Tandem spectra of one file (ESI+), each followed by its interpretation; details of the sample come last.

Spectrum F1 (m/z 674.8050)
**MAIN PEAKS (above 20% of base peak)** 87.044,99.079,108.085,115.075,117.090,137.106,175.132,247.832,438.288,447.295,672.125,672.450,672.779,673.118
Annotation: By mass alone: 137.106 C8H13N2+, 87.044 C4H7O2+. Formula: undetermined. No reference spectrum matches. Retention time: 9.4 min.

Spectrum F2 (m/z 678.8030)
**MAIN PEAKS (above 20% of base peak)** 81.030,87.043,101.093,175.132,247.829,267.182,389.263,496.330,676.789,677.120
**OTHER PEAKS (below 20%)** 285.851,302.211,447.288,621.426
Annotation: By mass alone: 87.043 C4H7O2+. Formula: undetermined. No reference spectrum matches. Retention time: 9.7 min.

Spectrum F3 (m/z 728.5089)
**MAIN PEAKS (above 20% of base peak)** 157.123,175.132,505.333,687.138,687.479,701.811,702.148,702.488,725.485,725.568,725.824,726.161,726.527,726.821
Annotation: Formula: undetermined. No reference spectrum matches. Retention time: 9.8 min.

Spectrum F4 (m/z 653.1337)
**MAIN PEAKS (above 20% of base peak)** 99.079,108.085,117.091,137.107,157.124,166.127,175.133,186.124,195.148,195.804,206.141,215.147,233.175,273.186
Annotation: By mass alone: 137.107 C8H13N2+. Formula: undetermined. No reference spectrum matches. Retention time: 9.6 min.

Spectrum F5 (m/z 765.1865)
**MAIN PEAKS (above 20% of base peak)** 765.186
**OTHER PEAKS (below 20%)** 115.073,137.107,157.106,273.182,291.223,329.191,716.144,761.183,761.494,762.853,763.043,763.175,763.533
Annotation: Best ion formula, uncertain: C32H38NaO20+. This scan alone may not settle the call. Retention time: 9.6 min.

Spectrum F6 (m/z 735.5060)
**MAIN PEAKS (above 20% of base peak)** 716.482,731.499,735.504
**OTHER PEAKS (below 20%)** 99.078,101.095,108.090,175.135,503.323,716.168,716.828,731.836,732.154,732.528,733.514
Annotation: Best ion formula, uncertain: C42H71O10+. This scan alone may not settle the call. Retention time: 9.7 min.

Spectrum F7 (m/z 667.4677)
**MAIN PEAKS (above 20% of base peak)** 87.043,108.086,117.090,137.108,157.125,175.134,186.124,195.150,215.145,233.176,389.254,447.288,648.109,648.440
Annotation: By mass alone: 137.108 C8H13N2+. Formula: undetermined. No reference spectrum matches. Retention time: 9.5 min.

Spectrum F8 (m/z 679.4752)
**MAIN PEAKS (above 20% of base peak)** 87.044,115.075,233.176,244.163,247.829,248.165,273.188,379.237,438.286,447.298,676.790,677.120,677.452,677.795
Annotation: By mass alone: 87.044 C4H7O2+. Formula: undetermined. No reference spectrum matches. Retention time: 9.7 min.

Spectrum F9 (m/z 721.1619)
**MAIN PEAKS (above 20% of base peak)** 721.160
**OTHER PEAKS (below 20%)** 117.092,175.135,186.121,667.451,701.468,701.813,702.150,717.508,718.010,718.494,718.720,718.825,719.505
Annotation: Formula: undetermined. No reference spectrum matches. Retention time: 9.8 min.

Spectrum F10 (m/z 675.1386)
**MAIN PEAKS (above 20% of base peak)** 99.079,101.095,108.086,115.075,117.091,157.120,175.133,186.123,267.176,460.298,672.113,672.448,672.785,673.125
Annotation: By mass alone: 117.091 C6H13O2+, 115.075 C6H11O2+. Formula: undetermined. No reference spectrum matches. Retention time: 9.4 min.

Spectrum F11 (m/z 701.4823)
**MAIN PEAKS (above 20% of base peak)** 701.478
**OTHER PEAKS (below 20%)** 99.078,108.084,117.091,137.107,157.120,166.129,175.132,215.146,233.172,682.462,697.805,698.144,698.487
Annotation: By mass alone: 137.107 C8H13N2+, 117.091 C6H13O2+. Formula: undetermined. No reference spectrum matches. Retention time: 9.6 min.

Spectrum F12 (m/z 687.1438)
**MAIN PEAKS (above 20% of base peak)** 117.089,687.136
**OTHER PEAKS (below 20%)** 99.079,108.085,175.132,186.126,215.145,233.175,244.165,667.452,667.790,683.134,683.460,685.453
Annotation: Formula: undetermined. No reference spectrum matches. Retention time: 9.7 min.

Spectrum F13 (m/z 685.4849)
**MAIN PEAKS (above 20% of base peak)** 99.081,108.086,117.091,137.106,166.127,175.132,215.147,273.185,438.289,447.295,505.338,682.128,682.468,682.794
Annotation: By mass alone: 117.091 C6H13O2+, 99.081 C6H11O+. Formula: undetermined. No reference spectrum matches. Retention time: 9.8 min.

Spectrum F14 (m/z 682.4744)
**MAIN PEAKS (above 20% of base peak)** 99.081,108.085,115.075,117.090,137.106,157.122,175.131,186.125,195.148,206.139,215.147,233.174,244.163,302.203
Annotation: By mass alone: 157.122 C9H17O2+, 137.106 C8H13N2+, 115.075 C6H11O2+, 99.081 C6H11O+. Formula: undetermined. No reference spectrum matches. Retention time: 9.4 min.

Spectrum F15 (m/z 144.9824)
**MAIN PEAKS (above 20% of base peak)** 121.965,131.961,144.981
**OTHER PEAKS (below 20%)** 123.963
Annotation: Reads as inorganic or metal-containing ion. Confidence 0.80. Retention time: 9.8 min.
